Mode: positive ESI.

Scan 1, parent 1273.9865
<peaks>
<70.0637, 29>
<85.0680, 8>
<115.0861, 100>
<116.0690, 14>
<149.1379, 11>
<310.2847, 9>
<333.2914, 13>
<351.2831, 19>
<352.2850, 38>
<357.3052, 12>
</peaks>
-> Low-mass fragments fit 116.0690 C5H10NO2+, 115.0861 C5H11N2O+, 70.0637 C4H8N+. Often a marker: 70.0637 (proline immonium); isomers are possible. No confident formula. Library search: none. RT = 30.4 min

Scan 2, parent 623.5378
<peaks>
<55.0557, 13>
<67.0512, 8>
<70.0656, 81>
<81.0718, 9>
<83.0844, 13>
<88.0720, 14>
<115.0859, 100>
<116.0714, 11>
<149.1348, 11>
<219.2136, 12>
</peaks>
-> C37H71N2O5+; most likely C37H70N2O5 as [M+H]+. No structure assigned. Likely class: Carboxylic acids and derivatives. (p = 0.95). RT = 30.4 min.
Assigned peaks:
- 116.0714 = C5H10NO2+
- 115.0859 = C5H11N2O+
- 83.0844 = C6H11+
- 81.0718 = C6H9+
- 70.0656 = C4H8N+
- 55.0557 = C4H7+
Structure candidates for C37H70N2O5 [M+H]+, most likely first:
- CCCCCCC=CCCCCCCCCCC(=O)OC(CCCCCC)CCCCCCC(=O)NC(CCCN)C(=O)O (in silico): 0.09
- CCCCCCCCC=CCCCCCCCC(=O)OC(CCCCCCCCCCC)CC(=O)NC(CCCN)C(=O)O (in silico): 0.04
- other: 0.87

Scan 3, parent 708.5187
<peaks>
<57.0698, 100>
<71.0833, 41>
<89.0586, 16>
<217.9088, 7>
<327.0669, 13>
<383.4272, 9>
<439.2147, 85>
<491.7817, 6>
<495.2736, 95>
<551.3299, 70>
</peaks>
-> Low-mass fragments fit 89.0586 C4H9O2+, 57.0698 C4H9+. Often a marker: 89.0586 (polyethylene glycol unit); isomers are possible. Formula candidates: C37H75NO9P+ (72% of fragment height). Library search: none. RT = 30.4 min

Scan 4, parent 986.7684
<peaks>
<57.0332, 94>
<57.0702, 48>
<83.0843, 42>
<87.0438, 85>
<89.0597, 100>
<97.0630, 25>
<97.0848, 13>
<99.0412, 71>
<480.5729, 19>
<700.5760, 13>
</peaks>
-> Low-mass fragments fit 89.0597 C4H9O2+, 87.0438 C4H7O2+, 83.0843 C6H11+, 57.0702 C4H9+, 57.0332 C3H5O+. Often a marker: 89.0597 (polyethylene glycol unit); isomers are possible. No confident formula. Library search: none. RT = 30.5 min

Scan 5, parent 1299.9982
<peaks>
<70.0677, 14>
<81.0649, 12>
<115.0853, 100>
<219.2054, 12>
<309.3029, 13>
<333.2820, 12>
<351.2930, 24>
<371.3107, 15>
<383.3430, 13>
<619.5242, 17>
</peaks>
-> Low-mass fragments fit 115.0853 C5H11N2O+. No confident formula. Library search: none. RT = 30.5 min

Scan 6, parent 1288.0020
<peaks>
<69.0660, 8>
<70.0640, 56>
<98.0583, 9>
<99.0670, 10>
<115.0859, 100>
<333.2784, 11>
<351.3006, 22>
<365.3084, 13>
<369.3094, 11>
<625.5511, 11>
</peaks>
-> Low-mass fragments fit 115.0859 C5H11N2O+, 70.0640 C4H8N+. Often a marker: 70.0640 (proline immonium); isomers are possible. No confident formula. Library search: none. RT = 30.6 min

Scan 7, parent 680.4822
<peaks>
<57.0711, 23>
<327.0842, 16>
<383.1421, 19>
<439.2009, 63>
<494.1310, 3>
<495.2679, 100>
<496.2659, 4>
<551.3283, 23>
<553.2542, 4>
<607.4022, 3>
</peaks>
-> Ion formula probably C42H67NO4P+. (p = 0.62). RT = 30.6 min.
Assigned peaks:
- 551.3283 = C34H48O4P+
- 496.2659 = C29H39NO4P+
- 495.2679 = C30H40O4P+
- 439.2009 = C26H32O4P+
- 383.1421 = C22H24O4P+
- 57.0711 = C4H9+

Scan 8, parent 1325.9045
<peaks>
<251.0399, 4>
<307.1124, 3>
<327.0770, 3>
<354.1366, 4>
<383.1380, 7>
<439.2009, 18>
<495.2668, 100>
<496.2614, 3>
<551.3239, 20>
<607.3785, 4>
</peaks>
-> Likely Tris(2,4-di-tert-butylphenyl)phosphate, CC(C)(C)c1ccc(OP(=O)(Oc2ccc(C(C)(C)C)cc2C(C)(C)C)Oc2ccc(C(C)(C)C)cc2C(C)(C)C)c(C(C)(C)C)c1 (C42H63O4P, [2M+H]+). This ion alone may not settle the call. (p = 0.79). RT = 30.6 min

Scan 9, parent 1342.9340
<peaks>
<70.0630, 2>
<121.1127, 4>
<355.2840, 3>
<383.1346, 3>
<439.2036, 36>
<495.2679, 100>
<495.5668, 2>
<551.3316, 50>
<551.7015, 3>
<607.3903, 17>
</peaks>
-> Likely Tris(2,4-di-tert-butylphenyl)phosphate, CC(C)(C)c1ccc(OP(=O)(Oc2ccc(C(C)(C)C)cc2C(C)(C)C)Oc2ccc(C(C)(C)C)cc2C(C)(C)C)c(C(C)(C)C)c1 (C42H63O4P, [2M+NH4]+). Likely class: Organic phosphoric acids and derivatives. This ion alone may not settle the call. (p = 0.80). RT = 30.6 min

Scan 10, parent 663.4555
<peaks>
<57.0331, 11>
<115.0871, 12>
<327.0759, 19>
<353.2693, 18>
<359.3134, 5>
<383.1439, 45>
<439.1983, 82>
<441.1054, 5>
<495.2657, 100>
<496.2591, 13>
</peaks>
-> Low-mass fragments fit 115.0871 C5H11N2O+, 57.0331 C3H5O+. No confident formula. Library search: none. RT = 30.7 min

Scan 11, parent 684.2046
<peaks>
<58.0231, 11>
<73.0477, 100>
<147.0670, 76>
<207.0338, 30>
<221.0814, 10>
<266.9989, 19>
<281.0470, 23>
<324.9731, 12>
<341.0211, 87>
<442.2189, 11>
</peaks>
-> Likely siloxane background ion. (p = 0.95). RT = 30.7 min

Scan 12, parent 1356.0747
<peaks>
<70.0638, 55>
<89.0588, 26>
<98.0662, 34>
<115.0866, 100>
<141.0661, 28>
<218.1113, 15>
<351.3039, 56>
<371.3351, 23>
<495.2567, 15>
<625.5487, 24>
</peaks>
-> Low-mass fragments fit 115.0866 C5H11N2O+, 89.0588 C4H9O2+, 70.0638 C4H8N+. Often a marker: 89.0588 (polyethylene glycol unit), 70.0638 (proline immonium); isomers are possible. No confident formula. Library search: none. RT = 30.7 min

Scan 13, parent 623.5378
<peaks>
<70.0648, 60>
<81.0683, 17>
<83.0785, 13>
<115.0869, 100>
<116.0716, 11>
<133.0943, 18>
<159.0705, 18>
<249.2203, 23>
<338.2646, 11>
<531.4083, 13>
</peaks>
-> Low-mass fragments fit 116.0716 C5H10NO2+, 115.0869 C5H11N2O+, 70.0648 C4H8N+. Often a marker: 70.0648 (proline immonium); isomers are possible. No confident formula. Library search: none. RT = 30.9 min

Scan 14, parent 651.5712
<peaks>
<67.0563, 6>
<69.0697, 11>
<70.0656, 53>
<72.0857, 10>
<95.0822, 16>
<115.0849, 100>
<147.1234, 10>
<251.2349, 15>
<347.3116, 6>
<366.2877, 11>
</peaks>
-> Low-mass fragments fit 147.1234 C5H15N4O+, 115.0849 C5H11N2O+, 70.0656 C4H8N+, 69.0697 C5H9+. Often a marker: 70.0656 (proline immonium); isomers are possible. No confident formula. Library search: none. RT = 30.9 min

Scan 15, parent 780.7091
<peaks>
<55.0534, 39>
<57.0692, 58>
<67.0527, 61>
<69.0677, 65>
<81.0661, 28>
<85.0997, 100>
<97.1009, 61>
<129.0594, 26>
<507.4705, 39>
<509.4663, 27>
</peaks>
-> Ion formula probably C48H94NO6+. (p = 0.71). RT = 31.0 min.
Assigned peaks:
- 97.1009 = C7H13+
- 85.0997 = C6H13+
- 67.0527 = C5H7+
- 57.0692 = C4H9+
- 55.0534 = C4H7+

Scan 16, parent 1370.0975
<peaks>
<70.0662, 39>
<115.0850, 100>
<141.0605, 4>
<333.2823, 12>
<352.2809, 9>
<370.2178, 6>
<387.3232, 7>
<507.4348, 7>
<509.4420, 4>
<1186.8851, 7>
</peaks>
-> Low-mass fragments fit 115.0850 C5H11N2O+, 70.0662 C4H8N+. Often a marker: 70.0662 (proline immonium); isomers are possible. No confident formula. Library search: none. RT = 31.0 min

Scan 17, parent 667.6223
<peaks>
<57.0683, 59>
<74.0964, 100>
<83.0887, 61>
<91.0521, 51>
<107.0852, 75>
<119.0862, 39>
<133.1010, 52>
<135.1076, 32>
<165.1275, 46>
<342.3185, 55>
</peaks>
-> Low-mass fragments fit 74.0964 C4H12N+, 57.0683 C4H9+. No confident formula. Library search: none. RT = 31.1 min

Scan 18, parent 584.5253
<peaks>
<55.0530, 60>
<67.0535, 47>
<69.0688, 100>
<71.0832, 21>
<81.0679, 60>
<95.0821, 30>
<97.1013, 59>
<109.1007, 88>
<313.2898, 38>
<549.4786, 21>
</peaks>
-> Ion formula probably C35H70NO5+. RT = 31.1 min.
Assigned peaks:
- 313.2898 = C23H37+
- 109.1007 = C8H13+
- 97.1013 = C7H13+
- 69.0688 = C5H9+
- 67.0535 = C5H7+
- 55.0530 = C4H7+

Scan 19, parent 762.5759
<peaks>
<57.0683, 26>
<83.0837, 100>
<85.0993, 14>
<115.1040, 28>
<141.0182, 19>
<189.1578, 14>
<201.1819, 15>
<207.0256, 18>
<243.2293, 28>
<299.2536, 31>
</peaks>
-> Low-mass fragments fit 83.0837 C6H11+, 57.0683 C4H9+. No confident formula. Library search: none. RT = 31.2 min

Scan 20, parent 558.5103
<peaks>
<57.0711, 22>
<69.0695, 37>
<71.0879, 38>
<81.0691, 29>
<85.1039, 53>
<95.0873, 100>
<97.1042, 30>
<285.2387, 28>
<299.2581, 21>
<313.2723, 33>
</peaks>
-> Ion formula probably C33H68NO5+. RT = 31.2 min.
Assigned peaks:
- 313.2723 = C19H37O3+
- 299.2581 = C18H35O3+
- 95.0873 = C7H11+
- 81.0691 = C6H9+
- 69.0695 = C5H9+
- 57.0711 = C4H9+

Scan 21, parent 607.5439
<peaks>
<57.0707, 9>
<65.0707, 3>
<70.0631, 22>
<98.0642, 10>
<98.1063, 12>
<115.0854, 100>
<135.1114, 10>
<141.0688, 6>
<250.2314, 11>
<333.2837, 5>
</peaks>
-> Ion formula probably C37H71N2O4+. This ion alone may not settle the call. (p = 0.58). RT = 31.3 min.
Assigned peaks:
- 141.0688 = C11H9+
- 135.1114 = C5H15N2O2+
- 115.0854 = C5H11N2O+
- 57.0707 = C4H9+

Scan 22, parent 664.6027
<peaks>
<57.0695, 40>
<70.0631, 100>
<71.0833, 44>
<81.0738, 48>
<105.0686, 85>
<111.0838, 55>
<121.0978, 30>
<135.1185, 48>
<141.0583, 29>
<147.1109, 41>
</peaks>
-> Low-mass fragments fit 135.1185 C10H15+, 57.0695 C4H9+. No confident formula. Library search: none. RT = 31.3 min

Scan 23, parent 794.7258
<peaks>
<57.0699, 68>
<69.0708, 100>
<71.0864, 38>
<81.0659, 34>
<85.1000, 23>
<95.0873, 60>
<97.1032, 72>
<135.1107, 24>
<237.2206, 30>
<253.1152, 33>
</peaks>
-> Ion formula probably C49H96NO6+. RT = 31.3 min.
Assigned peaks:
- 237.2206 = C16H29O+
- 95.0873 = C7H11+
- 85.1000 = C6H13+
- 71.0864 = C5H11+
- 69.0708 = C5H9+
- 57.0699 = C4H9+

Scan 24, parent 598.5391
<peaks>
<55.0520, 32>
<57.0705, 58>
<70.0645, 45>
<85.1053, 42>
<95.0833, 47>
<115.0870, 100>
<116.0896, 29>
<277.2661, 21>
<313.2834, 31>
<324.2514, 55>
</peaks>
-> Low-mass fragments fit 115.0870 C5H11N2O+, 70.0645 C4H8N+, 57.0705 C4H9+. Often a marker: 70.0645 (proline immonium); isomers are possible. No confident formula. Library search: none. RT = 31.4 min

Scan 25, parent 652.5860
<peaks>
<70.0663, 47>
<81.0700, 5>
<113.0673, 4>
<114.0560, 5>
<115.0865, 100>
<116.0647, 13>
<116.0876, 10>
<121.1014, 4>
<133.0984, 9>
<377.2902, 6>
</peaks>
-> Low-mass fragments fit 115.0865 C5H11N2O+, 114.0560 C5H8NO2+, 70.0663 C4H8N+. Often a marker: 70.0663 (proline immonium); isomers are possible. No confident formula. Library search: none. RT = 31.5 min

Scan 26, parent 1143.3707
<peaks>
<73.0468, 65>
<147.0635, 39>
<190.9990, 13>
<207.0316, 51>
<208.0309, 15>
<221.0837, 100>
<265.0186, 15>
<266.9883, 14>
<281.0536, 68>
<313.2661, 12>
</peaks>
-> Likely siloxane background ion. (p = 0.95). RT = 31.5 min

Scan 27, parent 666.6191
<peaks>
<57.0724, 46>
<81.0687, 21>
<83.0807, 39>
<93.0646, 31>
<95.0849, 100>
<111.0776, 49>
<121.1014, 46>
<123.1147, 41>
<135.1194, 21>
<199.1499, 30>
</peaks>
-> No confident formula. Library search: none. RT = 31.5 min

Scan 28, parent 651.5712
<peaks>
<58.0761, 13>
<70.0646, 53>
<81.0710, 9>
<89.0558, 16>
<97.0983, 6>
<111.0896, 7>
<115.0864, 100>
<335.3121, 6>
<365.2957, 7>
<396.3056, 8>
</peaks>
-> Low-mass fragments fit 115.0864 C5H11N2O+, 81.0710 C6H9+, 70.0646 C4H8N+. Often a marker: 70.0646 (proline immonium); isomers are possible. No confident formula. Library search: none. RT = 31.6 min

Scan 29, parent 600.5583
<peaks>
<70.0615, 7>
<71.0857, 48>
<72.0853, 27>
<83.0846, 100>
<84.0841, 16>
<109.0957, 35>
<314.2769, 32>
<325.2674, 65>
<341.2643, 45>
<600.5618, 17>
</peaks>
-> Low-mass fragments fit 83.0846 C6H11+, 71.0857 C5H11+. No confident formula. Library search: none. RT = 31.6 min

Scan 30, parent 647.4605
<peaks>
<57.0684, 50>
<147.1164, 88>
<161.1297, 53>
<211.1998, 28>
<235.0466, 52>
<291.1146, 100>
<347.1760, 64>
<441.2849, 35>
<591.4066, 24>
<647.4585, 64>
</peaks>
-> [M+H]+ of C42H63O3P; best candidate, uncertain: Irgafos 168, CC(C)(C)c1ccc(OP(Oc2ccc(C(C)(C)C)cc2C(C)(C)C)Oc2ccc(C(C)(C)C)cc2C(C)(C)C)c(C(C)(C)C)c1. (p = 0.59). RT = 31.6 min.
Assigned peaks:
- 647.4585 = C42H64O3P+ precursor
- 147.1164 = C11H15+
- 57.0684 = C4H9+
Structure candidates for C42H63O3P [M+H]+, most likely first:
- Irgafos 168, CC(C)(C)c1ccc(OP(Oc2ccc(C(C)(C)C)cc2C(C)(C)C)Oc2ccc(C(C)(C)C)cc2C(C)(C)C)c(C(C)(C)C)c1: 0.59
- tris(3,5-ditert-butylphenyl) phosphite, CC(C)(C)c1cc(OP(Oc2cc(C(C)(C)C)cc(C(C)(C)C)c2)Oc2cc(C(C)(C)C)cc(C(C)(C)C)c2)cc(C(C)(C)C)c1: 0.04
- other: 0.37

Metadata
Species: Streptomyces sp.
Acquired on: 6530A Q-TOF LC/MS
Study design: Extracts of environmental Streptomyces and Nocardia actinobacterial isolates from Mexico were profiled by LC-MS/MS for natural products discovery. The design is a survey of isolates without treatment groups.
Latitude and longitude as deposited: 26.59 N, 102.03 W
Strain: CC228A
Dataset: Mexican Actinobacterial Isolates
